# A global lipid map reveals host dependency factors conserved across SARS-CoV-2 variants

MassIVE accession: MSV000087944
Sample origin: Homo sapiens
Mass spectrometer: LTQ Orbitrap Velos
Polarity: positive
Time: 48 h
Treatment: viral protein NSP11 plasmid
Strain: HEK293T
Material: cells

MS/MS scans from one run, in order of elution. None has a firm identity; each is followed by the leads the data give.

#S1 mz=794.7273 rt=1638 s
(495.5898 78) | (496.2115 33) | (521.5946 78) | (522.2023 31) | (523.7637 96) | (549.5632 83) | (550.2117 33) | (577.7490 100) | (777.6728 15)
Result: Best ion formula, uncertain: C49H96NO6+. Some main peaks are unassigned, so the spectrum may be mixed.

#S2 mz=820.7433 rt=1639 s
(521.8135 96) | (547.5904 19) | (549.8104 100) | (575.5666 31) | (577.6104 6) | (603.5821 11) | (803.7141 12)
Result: Ion formula C51H98NO6+; adduct and structure open. This scan alone may not settle the call. Some main peaks are unassigned, so the spectrum may be mixed.

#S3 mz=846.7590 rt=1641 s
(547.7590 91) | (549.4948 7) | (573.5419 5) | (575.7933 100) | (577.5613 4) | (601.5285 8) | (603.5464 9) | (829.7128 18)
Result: Ion formula C53H100NO6+; adduct and structure open. This scan alone may not settle the call.

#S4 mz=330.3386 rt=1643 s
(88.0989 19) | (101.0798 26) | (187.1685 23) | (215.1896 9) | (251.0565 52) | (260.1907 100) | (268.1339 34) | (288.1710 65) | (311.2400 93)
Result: Best ion formula, uncertain: C20H44NO2+. Some main peaks are unassigned, so the spectrum may be mixed.

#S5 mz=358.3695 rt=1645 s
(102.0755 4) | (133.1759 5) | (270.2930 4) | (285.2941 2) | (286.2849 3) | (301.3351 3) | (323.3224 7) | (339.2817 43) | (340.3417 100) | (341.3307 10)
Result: Best ion formula, uncertain: C22H48NO2+. This scan alone may not settle the call.

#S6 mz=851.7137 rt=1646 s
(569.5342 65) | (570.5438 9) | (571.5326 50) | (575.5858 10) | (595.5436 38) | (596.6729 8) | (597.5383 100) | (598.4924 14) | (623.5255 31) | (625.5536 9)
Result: Ion formula C53H96NaO6+; adduct and structure open. This scan alone may not settle the call.

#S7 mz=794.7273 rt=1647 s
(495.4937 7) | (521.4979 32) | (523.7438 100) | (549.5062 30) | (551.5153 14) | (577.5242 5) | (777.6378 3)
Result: Best ion formula, uncertain: C49H96NO6+. Some main peaks are unassigned, so the spectrum may be mixed.

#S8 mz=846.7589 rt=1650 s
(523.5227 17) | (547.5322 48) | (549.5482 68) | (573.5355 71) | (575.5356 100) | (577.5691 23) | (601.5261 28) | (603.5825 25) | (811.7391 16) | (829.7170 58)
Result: Best ion formula, uncertain: C53H100NO6+.

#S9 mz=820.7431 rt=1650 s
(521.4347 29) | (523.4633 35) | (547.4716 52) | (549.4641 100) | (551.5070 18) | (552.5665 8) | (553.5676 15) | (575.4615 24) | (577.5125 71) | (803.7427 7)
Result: Best ion formula, uncertain: C51H98NO6+. Some main peaks are unassigned, so the spectrum may be mixed.

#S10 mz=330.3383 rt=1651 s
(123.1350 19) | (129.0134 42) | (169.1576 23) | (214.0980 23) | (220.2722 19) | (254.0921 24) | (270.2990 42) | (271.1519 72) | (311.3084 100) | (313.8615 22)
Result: Best ion formula, uncertain: C20H44NO2+. Some main peaks are unassigned, so the spectrum may be mixed.

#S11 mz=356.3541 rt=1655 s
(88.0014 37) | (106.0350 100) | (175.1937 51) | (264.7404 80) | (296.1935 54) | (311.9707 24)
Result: Best ion formula, uncertain: C22H46NO2+. Some main peaks are unassigned, so the spectrum may be mixed.

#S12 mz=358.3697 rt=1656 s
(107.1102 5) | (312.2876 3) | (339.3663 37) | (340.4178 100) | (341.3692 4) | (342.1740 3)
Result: Best ion formula, uncertain: C22H48NO2+.

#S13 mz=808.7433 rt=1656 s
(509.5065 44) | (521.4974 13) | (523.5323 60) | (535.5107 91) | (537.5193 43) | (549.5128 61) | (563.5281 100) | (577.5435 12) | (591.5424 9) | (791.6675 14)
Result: Best ion formula, uncertain: C50H98NO6+.

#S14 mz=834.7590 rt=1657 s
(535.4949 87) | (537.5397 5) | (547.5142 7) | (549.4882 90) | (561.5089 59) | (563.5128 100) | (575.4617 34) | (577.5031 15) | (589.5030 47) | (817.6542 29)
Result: Ion formula C52H100NO6+; adduct and structure open.

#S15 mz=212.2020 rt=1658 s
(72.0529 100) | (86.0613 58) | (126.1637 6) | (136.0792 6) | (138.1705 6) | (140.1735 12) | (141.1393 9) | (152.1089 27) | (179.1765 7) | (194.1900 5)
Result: Ion formula C13H26NO+; adduct and structure open. This scan alone may not settle the call. Some main peaks are unassigned, so the spectrum may be mixed.

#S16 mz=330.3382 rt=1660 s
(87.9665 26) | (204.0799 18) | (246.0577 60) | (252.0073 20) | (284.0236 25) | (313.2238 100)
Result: Best ion formula, uncertain: C20H44NO2+. Some main peaks are unassigned, so the spectrum may be mixed.

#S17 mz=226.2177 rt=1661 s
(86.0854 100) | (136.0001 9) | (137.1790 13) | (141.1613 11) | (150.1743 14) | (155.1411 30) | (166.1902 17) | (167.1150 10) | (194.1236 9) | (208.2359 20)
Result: Best ion formula, uncertain: C14H28NO+. This scan alone may not settle the call. Some main peaks are unassigned, so the spectrum may be mixed.

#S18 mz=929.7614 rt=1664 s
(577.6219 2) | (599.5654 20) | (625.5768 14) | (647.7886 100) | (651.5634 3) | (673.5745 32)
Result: Ion formula C59H102NaO6+; adduct and structure open. This scan alone may not settle the call.

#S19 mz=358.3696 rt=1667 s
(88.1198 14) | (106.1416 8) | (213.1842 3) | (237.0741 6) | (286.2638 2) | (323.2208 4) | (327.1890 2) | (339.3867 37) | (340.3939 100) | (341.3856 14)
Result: Best ion formula, uncertain: C22H48NO2+. This scan alone may not settle the call. Some main peaks are unassigned, so the spectrum may be mixed.

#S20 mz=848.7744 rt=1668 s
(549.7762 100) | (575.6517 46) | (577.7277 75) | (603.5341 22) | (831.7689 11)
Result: Best ion formula, uncertain: C53H102NO6+.

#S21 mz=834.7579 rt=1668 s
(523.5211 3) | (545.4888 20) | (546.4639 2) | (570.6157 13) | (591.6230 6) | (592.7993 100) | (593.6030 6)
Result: Best ion formula, uncertain: C52H100NO6+. This scan alone may not settle the call. Some main peaks are unassigned, so the spectrum may be mixed.

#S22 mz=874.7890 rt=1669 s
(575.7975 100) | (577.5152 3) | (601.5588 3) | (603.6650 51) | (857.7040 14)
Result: Ion formula C55H104NO6+; adduct and structure open. This scan alone may not settle the call. Some main peaks are unassigned, so the spectrum may be mixed.

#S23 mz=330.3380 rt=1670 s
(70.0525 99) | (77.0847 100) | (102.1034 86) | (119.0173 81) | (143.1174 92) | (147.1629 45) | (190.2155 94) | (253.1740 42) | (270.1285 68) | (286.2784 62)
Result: Ion formula C20H44NO2+; adduct and structure open. This scan alone may not settle the call. Some main peaks are unassigned, so the spectrum may be mixed.

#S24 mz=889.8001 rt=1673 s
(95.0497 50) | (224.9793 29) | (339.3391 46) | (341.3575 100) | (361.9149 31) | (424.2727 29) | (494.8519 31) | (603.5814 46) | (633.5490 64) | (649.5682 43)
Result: Best ion formula, uncertain: C55H105N2O6+. This ion alone may not settle the call.

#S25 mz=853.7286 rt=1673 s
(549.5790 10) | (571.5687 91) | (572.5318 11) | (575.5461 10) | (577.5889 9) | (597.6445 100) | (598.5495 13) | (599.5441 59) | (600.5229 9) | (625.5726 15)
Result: Ion formula C53H98NaO6+; adduct and structure open. Class: Glycerolipids. This scan alone may not settle the call. (p = 0.92).
Peak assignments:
571.5687 = C36H75O4+
599.5441 = C40H71O3+

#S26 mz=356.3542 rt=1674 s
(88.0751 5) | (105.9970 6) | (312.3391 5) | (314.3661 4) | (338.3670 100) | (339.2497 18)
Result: Best ion formula, uncertain: C22H46NO2+. Some main peaks are unassigned, so the spectrum may be mixed.

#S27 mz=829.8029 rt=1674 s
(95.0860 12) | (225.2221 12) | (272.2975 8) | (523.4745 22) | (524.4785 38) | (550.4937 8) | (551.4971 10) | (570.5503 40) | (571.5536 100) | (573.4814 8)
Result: By mass alone: 95.0860 C7H11+.

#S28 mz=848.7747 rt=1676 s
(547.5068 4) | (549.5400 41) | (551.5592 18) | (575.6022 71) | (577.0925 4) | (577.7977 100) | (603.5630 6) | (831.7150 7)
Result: Best ion formula, uncertain: C53H102NO6+.

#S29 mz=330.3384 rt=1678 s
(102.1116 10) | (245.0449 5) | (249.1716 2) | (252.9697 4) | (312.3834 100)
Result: Best ion formula, uncertain: C20H44NO2+. Some main peaks are unassigned, so the spectrum may be mixed.

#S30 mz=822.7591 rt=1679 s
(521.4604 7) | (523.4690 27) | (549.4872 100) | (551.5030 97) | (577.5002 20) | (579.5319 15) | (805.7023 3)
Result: Best ion formula, uncertain: C51H100NO6+. This scan alone may not settle the call.

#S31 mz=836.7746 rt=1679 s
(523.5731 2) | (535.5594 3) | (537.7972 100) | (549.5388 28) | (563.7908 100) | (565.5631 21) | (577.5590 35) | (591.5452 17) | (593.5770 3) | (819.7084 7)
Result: Best ion formula, uncertain: C52H102NO6+. Some main peaks are unassigned, so the spectrum may be mixed.

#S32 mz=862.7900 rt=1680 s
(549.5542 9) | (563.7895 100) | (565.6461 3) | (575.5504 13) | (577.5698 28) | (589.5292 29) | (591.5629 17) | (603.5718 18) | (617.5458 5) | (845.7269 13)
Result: Best ion formula, uncertain: C54H104NO6+.

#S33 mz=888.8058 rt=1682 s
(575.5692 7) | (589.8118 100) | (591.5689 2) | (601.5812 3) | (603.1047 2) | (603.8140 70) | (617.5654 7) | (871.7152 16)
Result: Best ion formula, uncertain: C56H106NO6+. Some main peaks are unassigned, so the spectrum may be mixed.

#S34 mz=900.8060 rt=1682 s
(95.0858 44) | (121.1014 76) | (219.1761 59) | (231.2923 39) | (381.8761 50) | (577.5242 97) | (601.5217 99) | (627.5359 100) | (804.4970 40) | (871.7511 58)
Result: Ion formula C57H106NO6+; adduct and structure open.
